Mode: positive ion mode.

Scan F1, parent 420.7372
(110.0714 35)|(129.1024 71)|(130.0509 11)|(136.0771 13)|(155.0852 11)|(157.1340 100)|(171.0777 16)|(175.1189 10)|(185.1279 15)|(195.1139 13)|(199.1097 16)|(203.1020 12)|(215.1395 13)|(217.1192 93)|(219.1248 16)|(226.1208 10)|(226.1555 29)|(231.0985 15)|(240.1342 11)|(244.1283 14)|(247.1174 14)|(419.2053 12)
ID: Fragments with one fitting formula: 157.1340 C8H17N2O+, 155.0852 C12H11+, 129.1024 C6H13N2O+, 110.0714 C5H8N3+. tR 3.6 min.

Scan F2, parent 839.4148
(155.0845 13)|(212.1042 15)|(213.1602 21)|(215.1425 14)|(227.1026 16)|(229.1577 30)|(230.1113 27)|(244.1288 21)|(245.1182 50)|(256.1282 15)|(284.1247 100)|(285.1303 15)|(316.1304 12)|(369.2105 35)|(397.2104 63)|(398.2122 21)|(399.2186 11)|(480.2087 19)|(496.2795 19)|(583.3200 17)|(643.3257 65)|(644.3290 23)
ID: No confident match or formula. tR 5.6 min.

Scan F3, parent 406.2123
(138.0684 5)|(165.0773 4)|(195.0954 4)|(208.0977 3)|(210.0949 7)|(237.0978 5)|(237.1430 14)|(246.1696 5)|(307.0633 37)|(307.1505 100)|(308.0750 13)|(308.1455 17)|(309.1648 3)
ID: Tentative composition C24H28N3O3+. Some main peaks are unassigned, so the spectrum may be mixed. tR 6.4 min.

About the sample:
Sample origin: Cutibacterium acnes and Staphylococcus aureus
MS platform: maXis
Study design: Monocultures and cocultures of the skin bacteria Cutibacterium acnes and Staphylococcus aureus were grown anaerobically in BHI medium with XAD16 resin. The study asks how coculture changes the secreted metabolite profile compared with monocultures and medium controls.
Preparation in this study: XAD16 resin extracted with methanol, freeze-dried and resuspended; UPLC (Kinetex C18 50x2.1 mm) with maXis Q-TOF, ESI positive, MS/MS.
Run details: treatment: coculture; medium: BHI with XAD16; extract: methanol-water (4:1); strain: KPA171202 and JE2; material: culture XAD16 extract; method: C18 reversed phase, maXis Q-TOF, ESI positive; setting: anaerobic
Title: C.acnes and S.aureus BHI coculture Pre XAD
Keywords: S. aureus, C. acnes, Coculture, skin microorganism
